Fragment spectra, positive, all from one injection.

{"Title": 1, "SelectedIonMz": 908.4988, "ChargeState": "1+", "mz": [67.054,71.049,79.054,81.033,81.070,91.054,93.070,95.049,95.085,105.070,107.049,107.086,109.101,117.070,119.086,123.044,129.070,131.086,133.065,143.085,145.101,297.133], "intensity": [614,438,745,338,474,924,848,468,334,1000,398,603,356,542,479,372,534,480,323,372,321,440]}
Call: Tentative composition C47H74NO16+. Confidence 0.89. Retention time: 5.4 min.
Peaks: 67.054 = C5H7+ | 71.049 = C4H7O+ | 79.054 = C6H7+ | 81.033 = C5H5O+ | 81.070 = C6H9+ | 91.054 = C7H7+ | 93.070 = C7H9+ | 95.049 = C6H7O+ | 95.085 = C7H11+ | 105.070 = C8H9+ | 107.049 = C7H7O+ | 107.086 = C8H11+ | 109.101 = C8H13+ | 117.070 = C9H9+ | 119.086 = C9H11+ | 123.044 = C7H7O2+ | 129.070 = C10H9+ | 131.086 = C10H11+ | 133.065 = C9H9O+ | 143.085 = C11H11+ | 145.101 = C11H13+ | 297.133 = C15H21O6+

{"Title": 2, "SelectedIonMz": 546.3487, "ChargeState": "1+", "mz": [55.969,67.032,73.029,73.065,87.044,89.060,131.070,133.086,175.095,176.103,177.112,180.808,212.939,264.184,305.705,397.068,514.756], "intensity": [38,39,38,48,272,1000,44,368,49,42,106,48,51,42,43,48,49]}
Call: C24H52NO12+; most likely C24H48O12 as [M+NH4]+. No structure assigned. Confidence 0.85. Retention time: 5.0 min.
Peaks: 73.065 = C4H9O+ | 87.044 = C4H7O2+ | 89.060 = C4H9O2+ | 131.070 = C6H11O3+ | 133.086 = C6H13O3+ | 175.095 = C8H15O4+ | 177.112 = C8H17O4+
Candidates, with the chance of each: C=COCCOCCOCCOCCOCCOCCOCCOCCOCCOCCOCCO as [M+NH4]+, p=32% | C1COCCOCCOCCOCCOCCOCCOCCOCCOCCOCCOCCO1 as [M+NH4]+, p=7% | NCCOCCOCCOCCOCCOCCOCCOCCOCCOCCOCCOCCO as [M+H]+, p=5% | C=CCOCC(O)COCCOCCOCCOCCOCCOCCOCCOCCOCCO as [M+NH4]+ (in silico), p=3% | other, p=53%

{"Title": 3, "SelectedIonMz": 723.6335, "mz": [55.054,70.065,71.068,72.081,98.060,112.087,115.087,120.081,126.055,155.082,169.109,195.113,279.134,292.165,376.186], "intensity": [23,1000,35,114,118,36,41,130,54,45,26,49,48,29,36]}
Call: Low-mass fragments fit 126.055 C6H8NO2+, 120.081 C8H10N+, 98.060 C5H8NO+, 72.081 C4H10N+, 70.065 C4H8N+. Formula: undetermined. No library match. Retention time: 4.7 min.

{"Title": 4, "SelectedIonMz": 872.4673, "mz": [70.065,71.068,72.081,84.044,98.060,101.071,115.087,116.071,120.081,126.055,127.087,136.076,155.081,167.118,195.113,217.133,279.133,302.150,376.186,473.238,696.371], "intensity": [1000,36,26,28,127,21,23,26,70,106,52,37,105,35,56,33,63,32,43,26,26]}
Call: Tentative composition C45H62N9O9+. Confidence 0.52. Retention time: 4.9 min.
Peaks: 70.065 = C4H8N+ | 98.060 = C5H8NO+ | 120.081 = C8H10N+ | 126.055 = C6H8NO2+ | 127.087 = C6H11N2O+ | 155.081 = C7H11N2O2+ | 195.113 = C10H15N2O2+ | 376.186 = C19H26N3O5+

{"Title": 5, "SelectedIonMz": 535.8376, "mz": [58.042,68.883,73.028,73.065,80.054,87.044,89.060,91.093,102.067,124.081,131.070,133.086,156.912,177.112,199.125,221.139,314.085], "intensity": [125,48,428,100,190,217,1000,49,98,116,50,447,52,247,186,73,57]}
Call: Low-mass fragments fit 133.086 C6H13O3+, 89.060 C4H9O2+, 87.044 C4H7O2+, 73.065 C4H9O+, 73.028 C3H5O2+. Formula: undetermined. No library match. Retention time: 5.4 min.

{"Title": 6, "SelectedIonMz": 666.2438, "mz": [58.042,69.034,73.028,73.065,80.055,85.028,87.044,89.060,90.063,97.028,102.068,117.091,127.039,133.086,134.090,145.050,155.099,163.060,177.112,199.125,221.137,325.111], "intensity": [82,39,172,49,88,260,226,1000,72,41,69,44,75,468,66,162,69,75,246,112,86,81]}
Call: Low-mass fragments fit 163.060 C6H11O5+, 145.050 C6H9O4+, 133.086 C6H13O3+, 127.039 C6H7O3+, 89.060 C4H9O2+, 87.044 C4H7O2+, 85.028 C4H5O2+, 73.028 C3H5O2+. Formula: undetermined. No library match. Retention time: 5.1 min.

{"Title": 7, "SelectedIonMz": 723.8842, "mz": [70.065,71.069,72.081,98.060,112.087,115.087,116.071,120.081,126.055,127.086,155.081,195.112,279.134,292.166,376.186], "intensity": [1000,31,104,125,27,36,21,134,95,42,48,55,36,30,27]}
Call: Low-mass fragments fit 126.055 C6H8NO2+, 120.081 C8H10N+, 98.060 C5H8NO+, 72.081 C4H10N+, 70.065 C4H8N+. Formula: undetermined. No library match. Retention time: 4.7 min.

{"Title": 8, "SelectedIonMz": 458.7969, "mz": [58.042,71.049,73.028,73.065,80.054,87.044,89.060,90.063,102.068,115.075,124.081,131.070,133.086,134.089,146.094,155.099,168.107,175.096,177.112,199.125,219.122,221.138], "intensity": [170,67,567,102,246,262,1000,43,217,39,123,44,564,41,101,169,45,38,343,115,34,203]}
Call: Low-mass fragments fit 133.086 C6H13O3+, 89.060 C4H9O2+, 87.044 C4H7O2+, 73.065 C4H9O+, 73.028 C3H5O2+, 71.049 C4H7O+. Formula: undetermined. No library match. Retention time: 5.3 min.

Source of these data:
Organism: Homo sapiens
Acquired on: Q Exactive
Clinical group: cystic fibrosis
Treatment: after Trikafta
Study: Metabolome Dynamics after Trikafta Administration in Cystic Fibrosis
Tags: Cystic fibrosis, TRIKAFTA
Accession: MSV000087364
